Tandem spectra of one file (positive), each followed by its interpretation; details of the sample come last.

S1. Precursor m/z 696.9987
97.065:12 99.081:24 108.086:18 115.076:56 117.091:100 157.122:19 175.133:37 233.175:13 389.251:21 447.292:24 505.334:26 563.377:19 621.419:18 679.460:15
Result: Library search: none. No confident formula. Fragments with one fitting formula: 115.076 C6H11O2+, 99.081 C6H11O+, 97.065 C6H9O+. RT = 5454 s

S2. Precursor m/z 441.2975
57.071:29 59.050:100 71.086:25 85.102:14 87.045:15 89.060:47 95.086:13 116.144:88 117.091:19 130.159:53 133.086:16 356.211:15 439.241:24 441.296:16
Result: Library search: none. No confident formula. Fragments with one fitting formula: 130.159 C8H20N+, 116.144 C7H18N+, 95.086 C7H11+, 89.060 C4H9O2+, 87.045 C4H7O2+, 85.102 C6H13+, 71.086 C5H11+, 59.050 C3H7O+, 57.071 C4H9+. RT = 5455 s

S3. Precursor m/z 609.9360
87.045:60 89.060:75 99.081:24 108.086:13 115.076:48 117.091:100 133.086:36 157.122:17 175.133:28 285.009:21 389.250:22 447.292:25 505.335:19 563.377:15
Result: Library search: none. No confident formula. Fragments with one fitting formula: 117.091 C6H13O2+, 115.076 C6H11O2+, 99.081 C6H11O+, 89.060 C4H9O2+, 87.045 C4H7O2+. RT = 5456 s

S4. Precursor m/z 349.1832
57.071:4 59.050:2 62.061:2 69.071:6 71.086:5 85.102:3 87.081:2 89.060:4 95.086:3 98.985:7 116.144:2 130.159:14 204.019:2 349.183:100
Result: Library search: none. No confident formula. Fragments with one fitting formula: 130.159 C8H20N+, 116.144 C7H18N+, 95.086 C7H11+, 89.060 C4H9O2+, 87.081 C5H11O+, 85.102 C6H13+, 71.086 C5H11+, 69.071 C5H9+, 62.061 C2H8NO+, 59.050 C3H7O+, 57.071 C4H9+. RT = 5456 s

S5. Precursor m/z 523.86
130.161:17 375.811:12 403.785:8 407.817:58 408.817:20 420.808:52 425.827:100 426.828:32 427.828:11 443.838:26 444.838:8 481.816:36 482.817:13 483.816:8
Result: Reads as inorganic or metal-containing ion. RT = 5456 s

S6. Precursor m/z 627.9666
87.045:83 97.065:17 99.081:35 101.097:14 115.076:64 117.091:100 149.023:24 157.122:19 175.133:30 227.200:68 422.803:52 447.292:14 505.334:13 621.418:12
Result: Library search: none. No confident formula. Fragments with one fitting formula: 117.091 C6H13O2+, 115.076 C6H11O2+, 101.097 C6H13O+, 99.081 C6H11O+, 97.065 C6H9O+, 87.045 C4H7O2+. RT = 5465 s

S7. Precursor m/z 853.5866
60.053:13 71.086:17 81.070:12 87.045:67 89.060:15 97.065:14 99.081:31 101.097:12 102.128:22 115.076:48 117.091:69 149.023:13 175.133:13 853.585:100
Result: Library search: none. No confident formula. Fragments with one fitting formula: 117.091 C6H13O2+, 115.076 C6H11O2+, 102.128 C6H16N+, 101.097 C6H13O+, 99.081 C6H11O+, 97.065 C6H9O+, 89.060 C4H9O2+, 87.045 C4H7O2+, 81.070 C6H9+, 71.086 C5H11+. RT = 5474 s

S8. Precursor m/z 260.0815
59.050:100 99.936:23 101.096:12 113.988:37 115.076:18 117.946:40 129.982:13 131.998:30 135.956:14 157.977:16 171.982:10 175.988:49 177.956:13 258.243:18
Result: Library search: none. No confident formula. Fragments with one fitting formula: 115.076 C6H11O2+, 101.096 C6H13O+, 59.050 C3H7O+. RT = 5502 s

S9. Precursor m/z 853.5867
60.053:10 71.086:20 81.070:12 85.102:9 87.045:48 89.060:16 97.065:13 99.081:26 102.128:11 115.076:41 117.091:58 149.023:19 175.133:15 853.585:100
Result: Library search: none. No confident formula. Fragments with one fitting formula: 115.076 C6H11O2+, 102.128 C6H16N+, 99.081 C6H11O+, 97.065 C6H9O+, 89.060 C4H9O2+, 87.045 C4H7O2+, 85.102 C6H13+, 81.070 C6H9+, 71.086 C5H11+. RT = 5502 s

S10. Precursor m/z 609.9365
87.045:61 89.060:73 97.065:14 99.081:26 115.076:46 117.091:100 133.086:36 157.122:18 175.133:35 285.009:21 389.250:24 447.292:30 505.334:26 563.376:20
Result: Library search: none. No confident formula. Fragments with one fitting formula: 115.076 C6H11O2+, 99.081 C6H11O+, 97.065 C6H9O+, 89.060 C4H9O2+, 87.045 C4H7O2+. RT = 5507 s

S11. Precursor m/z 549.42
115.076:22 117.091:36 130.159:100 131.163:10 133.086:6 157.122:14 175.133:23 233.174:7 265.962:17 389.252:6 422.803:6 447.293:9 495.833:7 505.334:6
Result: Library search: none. No confident formula. Fragments with one fitting formula: 130.159 C8H20N+, 117.091 C6H13O2+, 115.076 C6H11O2+. RT = 5511 s

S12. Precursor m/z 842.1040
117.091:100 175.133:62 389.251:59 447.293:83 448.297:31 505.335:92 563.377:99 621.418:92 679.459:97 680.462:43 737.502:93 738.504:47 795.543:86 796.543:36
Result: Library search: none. No confident formula. Fragments with one fitting formula: 117.091 C6H13O2+. RT = 5513 s

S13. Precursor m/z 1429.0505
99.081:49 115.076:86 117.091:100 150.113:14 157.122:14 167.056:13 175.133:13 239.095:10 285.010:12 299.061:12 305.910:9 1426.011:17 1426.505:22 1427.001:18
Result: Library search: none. No confident formula. Fragments with one fitting formula: 150.113 C6H16NO3+, 117.091 C6H13O2+, 115.076 C6H11O2+, 99.081 C6H11O+. RT = 5521 s

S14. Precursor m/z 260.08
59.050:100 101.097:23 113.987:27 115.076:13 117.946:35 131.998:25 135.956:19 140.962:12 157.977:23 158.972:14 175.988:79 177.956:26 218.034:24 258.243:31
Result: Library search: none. No confident formula. Fragments with one fitting formula: 115.076 C6H11O2+, 101.097 C6H13O+, 59.050 C3H7O+. RT = 5523 s

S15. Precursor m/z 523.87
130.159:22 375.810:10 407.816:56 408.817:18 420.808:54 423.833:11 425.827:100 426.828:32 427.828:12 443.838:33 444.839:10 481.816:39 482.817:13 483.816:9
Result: Reads as inorganic or metal-containing ion. RT = 5527 s

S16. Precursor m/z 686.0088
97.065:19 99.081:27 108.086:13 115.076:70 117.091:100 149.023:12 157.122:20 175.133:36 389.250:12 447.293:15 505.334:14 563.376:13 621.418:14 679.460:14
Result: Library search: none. No confident formula. Fragments with one fitting formula: 115.076 C6H11O2+, 99.081 C6H11O+, 97.065 C6H9O+. RT = 5530 s

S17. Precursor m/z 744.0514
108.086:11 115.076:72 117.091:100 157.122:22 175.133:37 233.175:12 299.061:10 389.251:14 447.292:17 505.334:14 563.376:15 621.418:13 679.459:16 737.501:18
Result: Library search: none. No confident formula. Fragments with one fitting formula: 117.091 C6H13O2+, 115.076 C6H11O2+. RT = 5530 s

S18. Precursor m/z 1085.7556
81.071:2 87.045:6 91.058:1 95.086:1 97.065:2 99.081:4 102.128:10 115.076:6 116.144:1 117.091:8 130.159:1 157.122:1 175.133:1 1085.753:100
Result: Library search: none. No confident formula. Fragments with one fitting formula: 130.159 C8H20N+, 117.091 C6H13O2+, 116.144 C7H18N+, 115.076 C6H11O2+, 102.128 C6H16N+, 99.081 C6H11O+, 97.065 C6H9O+, 95.086 C7H11+, 87.045 C4H7O2+, 81.071 C6H9+. RT = 5539 s

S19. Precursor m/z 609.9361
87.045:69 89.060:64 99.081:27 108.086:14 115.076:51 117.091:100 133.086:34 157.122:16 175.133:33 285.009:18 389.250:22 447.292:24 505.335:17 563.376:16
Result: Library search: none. No confident formula. Fragments with one fitting formula: 117.091 C6H13O2+, 115.076 C6H11O2+, 99.081 C6H11O+, 89.060 C4H9O2+, 87.045 C4H7O2+. RT = 5548 s

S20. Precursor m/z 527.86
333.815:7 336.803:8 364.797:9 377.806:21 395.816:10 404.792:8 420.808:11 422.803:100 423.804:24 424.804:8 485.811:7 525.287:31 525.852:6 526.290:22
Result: Reads as inorganic or metal-containing ion. RT = 5549 s

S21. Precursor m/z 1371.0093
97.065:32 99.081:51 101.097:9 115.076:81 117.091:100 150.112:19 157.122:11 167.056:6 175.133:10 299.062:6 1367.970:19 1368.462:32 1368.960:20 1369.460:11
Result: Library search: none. No confident formula. Fragments with one fitting formula: 150.112 C6H16NO3+, 117.091 C6H13O2+, 115.076 C6H11O2+, 101.097 C6H13O+, 99.081 C6H11O+, 97.065 C6H9O+. RT = 5550 s

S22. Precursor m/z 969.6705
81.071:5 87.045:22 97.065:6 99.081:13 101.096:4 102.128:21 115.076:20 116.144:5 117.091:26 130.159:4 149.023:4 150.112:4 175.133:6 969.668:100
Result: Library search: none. No confident formula. Fragments with one fitting formula: 130.159 C8H20N+, 117.091 C6H13O2+, 116.144 C7H18N+, 115.076 C6H11O2+, 102.128 C6H16N+, 101.096 C6H13O+, 99.081 C6H11O+, 97.065 C6H9O+, 87.045 C4H7O2+, 81.071 C6H9+. RT = 5550 s

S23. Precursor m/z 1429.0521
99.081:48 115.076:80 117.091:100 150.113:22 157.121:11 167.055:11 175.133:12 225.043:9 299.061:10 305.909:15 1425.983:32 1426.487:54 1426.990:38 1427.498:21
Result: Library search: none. No confident formula. Fragments with one fitting formula: 150.113 C6H16NO3+, 117.091 C6H13O2+, 115.076 C6H11O2+, 99.081 C6H11O+. RT = 5550 s

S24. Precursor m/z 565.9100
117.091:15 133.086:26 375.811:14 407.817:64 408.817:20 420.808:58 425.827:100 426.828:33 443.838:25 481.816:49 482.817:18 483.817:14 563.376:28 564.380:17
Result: Reads as inorganic or metal-containing ion. RT = 5565 s

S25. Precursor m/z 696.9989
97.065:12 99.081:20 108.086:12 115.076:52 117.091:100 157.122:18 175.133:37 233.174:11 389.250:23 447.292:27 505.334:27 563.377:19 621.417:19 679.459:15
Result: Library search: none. No confident formula. Fragments with one fitting formula: 115.076 C6H11O2+, 99.081 C6H11O+, 97.065 C6H9O+. RT = 5566 s

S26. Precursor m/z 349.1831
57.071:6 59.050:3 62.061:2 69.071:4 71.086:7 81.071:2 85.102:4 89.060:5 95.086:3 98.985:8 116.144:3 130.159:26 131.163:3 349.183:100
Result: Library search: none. No confident formula. Fragments with one fitting formula: 130.159 C8H20N+, 116.144 C7H18N+, 95.086 C7H11+, 89.060 C4H9O2+, 85.102 C6H13+, 81.071 C6H9+, 71.086 C5H11+, 69.071 C5H9+, 62.061 C2H8NO+, 59.050 C3H7O+, 57.071 C4H9+. RT = 5567 s

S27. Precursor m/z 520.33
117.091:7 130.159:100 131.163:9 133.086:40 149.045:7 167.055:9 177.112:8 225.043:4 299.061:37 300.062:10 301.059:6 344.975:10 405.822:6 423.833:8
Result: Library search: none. No confident formula. Fragments with one fitting formula: 130.159 C8H20N+, 117.091 C6H13O2+. RT = 5576 s

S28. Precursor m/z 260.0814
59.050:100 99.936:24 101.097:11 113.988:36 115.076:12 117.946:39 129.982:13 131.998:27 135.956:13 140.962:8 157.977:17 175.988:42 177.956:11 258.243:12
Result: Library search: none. No confident formula. Fragments with one fitting formula: 115.076 C6H11O2+, 101.097 C6H13O+, 59.050 C3H7O+. RT = 5584 s

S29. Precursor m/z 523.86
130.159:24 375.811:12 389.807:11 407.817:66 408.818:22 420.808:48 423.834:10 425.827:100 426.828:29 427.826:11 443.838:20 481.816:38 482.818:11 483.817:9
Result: Reads as inorganic or metal-containing ion. RT = 5586 s

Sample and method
Organism: Theonella swinhoei
Acquired on: Q Exactive
Preparation in this study: Sponge extracts analysed by LC-MS on a Q Exactive; extraction phases and collision energy settings varied between runs.
Study: Theonella swinhoei (white chemotype)
